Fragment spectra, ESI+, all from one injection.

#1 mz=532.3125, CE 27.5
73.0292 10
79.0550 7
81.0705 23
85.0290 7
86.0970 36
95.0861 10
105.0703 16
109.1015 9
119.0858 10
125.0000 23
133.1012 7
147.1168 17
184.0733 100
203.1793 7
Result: Fragments with one fitting formula: 147.1168 C11H15+, 133.1012 C10H13+, 119.0858 C9H11+, 109.1015 C8H13+, 105.0703 C8H9+, 95.0861 C7H11+, 86.0970 C5H12N+, 85.0290 C4H5O2+. No confident formula. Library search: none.

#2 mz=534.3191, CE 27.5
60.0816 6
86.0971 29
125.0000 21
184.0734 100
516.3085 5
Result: Probably PC 18:2, C26H48NO8P, as [M+H]+. Confidence 0.72.
Assigned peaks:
- m/z 60.0816 C3H10N+
- m/z 86.0971 C5H12N+
- m/z 125.0000 C2H6O4P+
- m/z 184.0734 C5H15NO4P+
- m/z 516.3085 C26H47NO7P+ (H2O lost)

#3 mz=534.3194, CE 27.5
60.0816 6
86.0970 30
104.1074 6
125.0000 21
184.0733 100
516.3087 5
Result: Probably PC 18:2, C26H48NO8P, as [M+H]+. Confidence 0.72.
Assigned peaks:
- m/z 60.0816 C3H10N+
- m/z 86.0970 C5H12N+
- m/z 104.1074 C5H14NO+
- m/z 125.0000 C2H6O4P+
- m/z 184.0733 C5H15NO4P+
- m/z 516.3087 C26H47NO7P+ (H2O lost)

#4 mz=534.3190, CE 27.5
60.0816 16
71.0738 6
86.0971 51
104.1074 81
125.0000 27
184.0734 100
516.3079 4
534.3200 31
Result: Probably PC 18:2, C26H48NO8P, as [M+H]+. Confidence 0.71.
Assigned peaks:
- m/z 60.0816 C3H10N+
- m/z 86.0971 C5H12N+
- m/z 104.1074 C5H14NO+
- m/z 125.0000 C2H6O4P+
- m/z 184.0734 C5H15NO4P+
- m/z 516.3079 C26H47NO7P+ (H2O lost)
- m/z 534.3200 C26H49NO8P+ precursor

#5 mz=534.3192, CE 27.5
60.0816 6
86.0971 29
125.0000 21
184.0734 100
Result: Probably PC 18:2, C26H48NO8P, as [M+H]+. Confidence 0.72.
Assigned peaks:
- m/z 60.0816 C3H10N+
- m/z 86.0971 C5H12N+
- m/z 125.0000 C2H6O4P+
- m/z 184.0734 C5H15NO4P+

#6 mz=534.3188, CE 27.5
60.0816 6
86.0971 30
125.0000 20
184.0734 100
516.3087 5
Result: Probably PC 18:2, C26H48NO8P, as [M+H]+. Confidence 0.72.
Assigned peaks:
- m/z 60.0816 C3H10N+
- m/z 86.0971 C5H12N+
- m/z 125.0000 C2H6O4P+
- m/z 184.0734 C5H15NO4P+
- m/z 516.3087 C26H47NO7P+ (H2O lost)

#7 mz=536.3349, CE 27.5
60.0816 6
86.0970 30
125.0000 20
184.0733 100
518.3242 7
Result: Likely formula C26H50NO8P ([M+H]+, ion C26H51NO8P+). Class: Glycerophospholipids. Confidence 0.97.
Assigned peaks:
- m/z 60.0816 C3H10N+
- m/z 86.0970 C5H12N+
- m/z 125.0000 C2H6O4P+
- m/z 184.0733 C5H15NO4P+
- m/z 518.3242 C26H49NO7P+ (H2O lost)

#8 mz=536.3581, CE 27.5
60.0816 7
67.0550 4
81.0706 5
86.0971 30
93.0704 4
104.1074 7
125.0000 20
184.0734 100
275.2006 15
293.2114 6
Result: Ranked ion formulas (unconfirmed): C30H50NO7+, score 0.70. Top candidate: [M+H]+ of C30H49NO7. Under C30H50NO7+: fragments: 293.2114 C18H29O3+, 275.2006 C18H27O2+, 104.1074 C5H14NO+, 93.0704 C7H9+, 86.0971 C5H12N+, 81.0706 C6H9+, 67.0550 C5H7+, 60.0816 C3H10N+. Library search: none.

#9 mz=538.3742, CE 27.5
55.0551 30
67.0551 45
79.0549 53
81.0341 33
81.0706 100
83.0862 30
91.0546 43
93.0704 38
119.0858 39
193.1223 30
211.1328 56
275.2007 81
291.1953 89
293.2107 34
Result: Tentative composition C30H52NO7+. Confidence 0.76.
Assigned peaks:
- m/z 55.0551 C4H7+
- m/z 67.0551 C5H7+
- m/z 79.0549 C6H7+
- m/z 81.0341 C5H5O+
- m/z 81.0706 C6H9+
- m/z 83.0862 C6H11+
- m/z 91.0546 C7H7+
- m/z 93.0704 C7H9+
- m/z 119.0858 C9H11+
- m/z 193.1223 C12H17O2+
- m/z 211.1328 C12H19O3+
- m/z 275.2007 C18H27O2+
- m/z 291.1953 C18H27O3+

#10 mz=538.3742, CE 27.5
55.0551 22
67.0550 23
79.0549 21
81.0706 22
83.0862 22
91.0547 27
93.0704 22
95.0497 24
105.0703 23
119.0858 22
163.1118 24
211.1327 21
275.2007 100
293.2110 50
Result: Tentative composition C30H52NO7+. Confidence 0.77.
Assigned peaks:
- m/z 55.0551 C4H7+
- m/z 67.0550 C5H7+
- m/z 79.0549 C6H7+
- m/z 81.0706 C6H9+
- m/z 83.0862 C6H11+
- m/z 91.0547 C7H7+
- m/z 93.0704 C7H9+
- m/z 95.0497 C6H7O+
- m/z 105.0703 C8H9+
- m/z 119.0858 C9H11+
- m/z 163.1118 C11H15O+
- m/z 211.1327 C12H19O3+
- m/z 275.2007 C18H27O2+
- m/z 293.2110 C18H29O3+

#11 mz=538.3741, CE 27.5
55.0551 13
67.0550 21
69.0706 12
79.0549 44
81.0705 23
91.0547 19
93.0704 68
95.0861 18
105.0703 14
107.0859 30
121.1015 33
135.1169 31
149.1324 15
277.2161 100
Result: Likely formula C30H48O7 ([M+NH4]+, ion C30H52NO7+). Confidence 0.84.
Assigned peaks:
- m/z 55.0551 C4H7+
- m/z 67.0550 C5H7+
- m/z 69.0706 C5H9+
- m/z 79.0549 C6H7+
- m/z 81.0705 C6H9+
- m/z 91.0547 C7H7+
- m/z 93.0704 C7H9+
- m/z 95.0861 C7H11+
- m/z 105.0703 C8H9+
- m/z 107.0859 C8H11+
- m/z 121.1015 C9H13+
- m/z 135.1169 C10H15+
- m/z 149.1324 C11H17+
- m/z 277.2161 C18H29O2+

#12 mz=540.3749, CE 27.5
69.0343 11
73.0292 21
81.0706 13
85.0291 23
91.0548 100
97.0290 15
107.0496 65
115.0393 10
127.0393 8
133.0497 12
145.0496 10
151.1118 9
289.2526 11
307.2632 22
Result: Fragments with one fitting formula: 151.1118 C10H15O+, 145.0496 C6H9O4+, 133.0497 C5H9O4+, 127.0393 C6H7O3+, 115.0393 C5H7O3+, 107.0496 C7H7O+, 97.0290 C5H5O2+, 91.0548 C7H7+, 85.0291 C4H5O2+. Commonly read as 91.0548 (benzyl or tropylium), though other structures fit. Ranked ion formulas (unconfirmed): C26H54NO10+, score 0.48. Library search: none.

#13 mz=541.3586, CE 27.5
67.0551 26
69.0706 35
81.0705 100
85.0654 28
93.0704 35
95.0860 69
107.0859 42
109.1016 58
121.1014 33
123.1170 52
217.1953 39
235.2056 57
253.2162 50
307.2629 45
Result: Tentative composition C26H53O11+. Confidence 0.63.
Assigned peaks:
- m/z 67.0551 C5H7+
- m/z 69.0706 C5H9+
- m/z 81.0705 C6H9+
- m/z 85.0654 C5H9O+
- m/z 93.0704 C7H9+
- m/z 95.0860 C7H11+
- m/z 107.0859 C8H11+
- m/z 109.1016 C8H13+
- m/z 121.1014 C9H13+
- m/z 123.1170 C9H15+
- m/z 217.1953 C16H25+
- m/z 235.2056 C16H27O+
- m/z 253.2162 C16H29O2+

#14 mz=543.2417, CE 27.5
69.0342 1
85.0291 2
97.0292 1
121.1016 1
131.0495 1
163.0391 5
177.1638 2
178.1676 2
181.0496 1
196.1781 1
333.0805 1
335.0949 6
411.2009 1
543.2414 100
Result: Tentative composition C24H40NaO12+. Confidence 0.85.
Assigned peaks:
- m/z 69.0342 C4H5O+
- m/z 85.0291 C4H5O2+
- m/z 97.0292 C5H5O2+
- m/z 121.1016 C9H13+
- m/z 131.0495 C9H7O+
- m/z 163.0391 C9H7O3+
- m/z 177.1638 C13H21+
- m/z 181.0496 C9H9O4+
- m/z 333.0805 C11H18NaO10+
- m/z 335.0949 C11H20NaO10+
- m/z 411.2009 C19H32NaO8+
- m/z 543.2414 C24H40NaO12+ precursor

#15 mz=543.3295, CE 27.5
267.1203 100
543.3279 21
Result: Ranked ion formulas (unconfirmed): C30H48NaO7+, score 0.67. Top candidate: [M+Na]+ of C30H48O7. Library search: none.

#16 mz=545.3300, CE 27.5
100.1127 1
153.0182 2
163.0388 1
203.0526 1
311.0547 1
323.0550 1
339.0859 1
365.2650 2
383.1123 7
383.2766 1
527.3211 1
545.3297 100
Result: Neutral losses: H2O to 527.3211. Fragments with one fitting formula: 153.0182 C7H5O4+, 100.1127 C6H14N+. No confident formula. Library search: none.

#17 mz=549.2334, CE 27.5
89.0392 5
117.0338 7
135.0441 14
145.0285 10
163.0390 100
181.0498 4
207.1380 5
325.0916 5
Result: Likely formula C28H36O11 ([M+H]+, ion C28H37O11+). Confidence 0.85.
Assigned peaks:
- m/z 89.0392 C7H5+
- m/z 117.0338 C8H5O+
- m/z 135.0441 C8H7O2+
- m/z 145.0285 C9H5O2+
- m/z 163.0390 C9H7O3+
- m/z 181.0498 C9H9O4+
- m/z 207.1380 C13H19O2+
- m/z 325.0916 C15H17O8+
Possible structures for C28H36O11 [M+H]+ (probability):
- CC(=O)C=CC1=C(C)C(O)C(OC2OC(COC(=O)C=Cc3ccc(O)c(O)c3)C(O)C(O)C2O)CC1(C)C: 21%
- CC1=CC(=O)CC(C)(C)C1(O)C=CC(C)OC1OC(COC(=O)C=Cc2ccc(O)c(O)c2)C(O)C(O)C1O: 20%
- something else: 59%

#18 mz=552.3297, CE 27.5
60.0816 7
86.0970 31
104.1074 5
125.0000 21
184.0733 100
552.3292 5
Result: A weak lead: PC 18:1;O, C26H50NO9P, [M+H]+. Confidence 0.74.
Assigned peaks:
- m/z 60.0816 C3H10N+
- m/z 86.0970 C5H12N+
- m/z 104.1074 C5H14NO+
- m/z 125.0000 C2H6O4P+
- m/z 184.0733 C5H15NO4P+
- m/z 552.3292 C26H51NO9P+ precursor

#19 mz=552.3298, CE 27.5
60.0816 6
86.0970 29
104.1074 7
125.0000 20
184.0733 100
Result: A weak lead: LPC 18:2;O2, C26H50NO9P, [M+H]+. Confidence 0.89.
Assigned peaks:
- m/z 60.0816 C3H10N+
- m/z 86.0970 C5H12N+
- m/z 104.1074 C5H14NO+
- m/z 125.0000 C2H6O4P+
- m/z 184.0733 C5H15NO4P+

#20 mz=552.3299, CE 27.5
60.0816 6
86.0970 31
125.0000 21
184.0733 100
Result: A weak lead: PC 18:1;O, C26H50NO9P, [M+H]+. Confidence 0.73.
Assigned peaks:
- m/z 60.0816 C3H10N+
- m/z 86.0970 C5H12N+
- m/z 125.0000 C2H6O4P+
- m/z 184.0733 C5H15NO4P+

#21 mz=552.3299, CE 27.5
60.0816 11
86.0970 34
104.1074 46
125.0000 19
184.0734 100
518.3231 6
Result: A weak lead: LPC 18:2;O2, C26H50NO9P, [M+H]+. Confidence 0.90.
Assigned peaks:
- m/z 60.0816 C3H10N+
- m/z 86.0970 C5H12N+
- m/z 104.1074 C5H14NO+
- m/z 125.0000 C2H6O4P+
- m/z 184.0734 C5H15NO4P+

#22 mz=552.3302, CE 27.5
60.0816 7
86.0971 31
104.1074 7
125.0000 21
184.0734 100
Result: A weak lead: LPC 18:2;O2, C26H50NO9P, [M+H]+. Confidence 0.89.
Assigned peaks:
- m/z 60.0816 C3H10N+
- m/z 86.0971 C5H12N+
- m/z 104.1074 C5H14NO+
- m/z 125.0000 C2H6O4P+
- m/z 184.0734 C5H15NO4P+

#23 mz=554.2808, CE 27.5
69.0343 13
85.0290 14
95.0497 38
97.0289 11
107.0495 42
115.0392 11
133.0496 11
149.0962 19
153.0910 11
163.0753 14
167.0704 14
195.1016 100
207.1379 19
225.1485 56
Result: Likely formula C24H40O13 ([M+NH4]+, ion C24H44NO13+). Confidence 0.89.
Assigned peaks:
- m/z 69.0343 C4H5O+
- m/z 85.0290 C4H5O2+
- m/z 95.0497 C6H7O+
- m/z 97.0289 C5H5O2+
- m/z 107.0495 C7H7O+
- m/z 115.0392 C5H7O3+
- m/z 133.0496 C5H9O4+
- m/z 149.0962 C10H13O+
- m/z 153.0910 C9H13O2+
- m/z 163.0753 C10H11O2+
- m/z 167.0704 C9H11O3+
- m/z 195.1016 C11H15O3+
- m/z 207.1379 C13H19O2+
- m/z 225.1485 C13H21O3+

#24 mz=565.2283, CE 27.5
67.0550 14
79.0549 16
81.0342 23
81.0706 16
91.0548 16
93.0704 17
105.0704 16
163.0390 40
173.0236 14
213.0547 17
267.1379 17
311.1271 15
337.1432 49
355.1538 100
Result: Tentative composition C28H37O12+. Confidence 0.90.
Assigned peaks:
- m/z 67.0550 C5H7+
- m/z 79.0549 C6H7+
- m/z 81.0342 C5H5O+
- m/z 81.0706 C6H9+
- m/z 91.0548 C7H7+
- m/z 93.0704 C7H9+
- m/z 105.0704 C8H9+
- m/z 163.0390 C9H7O3+
- m/z 213.0547 C13H9O3+
- m/z 267.1379 C18H19O2+
- m/z 337.1432 C21H21O4+
- m/z 355.1538 C21H23O5+

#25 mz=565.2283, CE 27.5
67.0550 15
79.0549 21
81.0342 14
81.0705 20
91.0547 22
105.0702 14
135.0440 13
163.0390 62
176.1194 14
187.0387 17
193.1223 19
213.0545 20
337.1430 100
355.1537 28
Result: Tentative composition C28H37O12+. Confidence 0.90.
Assigned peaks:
- m/z 67.0550 C5H7+
- m/z 79.0549 C6H7+
- m/z 81.0342 C5H5O+
- m/z 81.0705 C6H9+
- m/z 91.0547 C7H7+
- m/z 105.0702 C8H9+
- m/z 135.0440 C8H7O2+
- m/z 163.0390 C9H7O3+
- m/z 176.1194 C12H16O+•
- m/z 187.0387 C11H7O3+
- m/z 193.1223 C12H17O2+
- m/z 213.0545 C13H9O3+
- m/z 355.1537 C21H23O5+

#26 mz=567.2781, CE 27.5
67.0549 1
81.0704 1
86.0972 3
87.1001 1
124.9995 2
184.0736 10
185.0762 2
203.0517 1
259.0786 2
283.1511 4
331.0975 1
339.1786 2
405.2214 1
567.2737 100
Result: Fragments with one fitting formula: 81.0704 C6H9+. No confident formula. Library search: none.

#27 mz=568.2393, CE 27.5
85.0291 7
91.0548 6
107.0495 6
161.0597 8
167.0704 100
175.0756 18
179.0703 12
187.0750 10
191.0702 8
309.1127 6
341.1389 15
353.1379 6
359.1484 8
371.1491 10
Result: Tentatively COc1cc(C2Oc3c(OC)cc(C=CCO)cc3C2COC2OC(CO)C(O)C(O)C2O)cc(OC)c1O or a related isomer (C27H34O12, [M+NH4]+). Class: 2-arylbenzofuran flavonoids. Confidence 0.51.
Assigned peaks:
- m/z 85.0291 C4H5O2+
- m/z 91.0548 C7H7+
- m/z 107.0495 C7H7O+
- m/z 161.0597 C10H9O2+
- m/z 167.0704 C9H11O3+
- m/z 175.0756 C11H11O2+
- m/z 179.0703 C10H11O3+
- m/z 187.0750 C12H11O2+
- m/z 191.0702 C11H11O3+
- m/z 309.1127 C19H17O4+
- m/z 341.1389 C20H21O5+
- m/z 371.1491 C21H23O6+

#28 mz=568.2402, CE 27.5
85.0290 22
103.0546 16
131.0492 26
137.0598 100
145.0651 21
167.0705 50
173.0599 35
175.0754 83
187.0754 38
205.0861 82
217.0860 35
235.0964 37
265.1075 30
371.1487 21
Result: Tentatively Isoeucommin A, COc1cc(C2OCC3C(c4cc(OC)c(O)c(OC)c4)OCC23)ccc1OC1OC(CO)C(O)C(O)C1O or a related isomer (C27H34O12, [M+NH4]+). Class: Lignan glycosides. Confidence 0.52.
Assigned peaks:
- m/z 85.0290 C4H5O2+
- m/z 103.0546 C8H7+
- m/z 131.0492 C9H7O+
- m/z 137.0598 C8H9O2+
- m/z 145.0651 C10H9O+
- m/z 167.0705 C9H11O3+
- m/z 173.0599 C11H9O2+
- m/z 175.0754 C11H11O2+
- m/z 187.0754 C12H11O2+
- m/z 205.0861 C12H13O3+
- m/z 217.0860 C13H13O3+
- m/z 235.0964 C13H15O4+
- m/z 265.1075 C14H17O5+
- m/z 371.1487 C21H23O6+
Possible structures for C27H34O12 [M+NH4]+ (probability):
- Eucommin A, COc1cc(C2OCC3C(c4cc(OC)c(OC5OC(CO)C(O)C(O)C5O)c(OC)c4)OCC23)ccc1O: 16%
- Isoeucommin A, COc1cc(C2OCC3C(c4cc(OC)c(O)c(OC)c4)OCC23)ccc1OC1OC(CO)C(O)C(O)C1O: 8%
- something else: 76%

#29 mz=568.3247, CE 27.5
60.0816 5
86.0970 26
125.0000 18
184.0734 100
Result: A weak lead: PC 18:1;O2, C26H50NO10P, [M+H]+. Confidence 0.89.
Assigned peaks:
- m/z 60.0816 C3H10N+
- m/z 86.0970 C5H12N+
- m/z 125.0000 C2H6O4P+
- m/z 184.0734 C5H15NO4P+
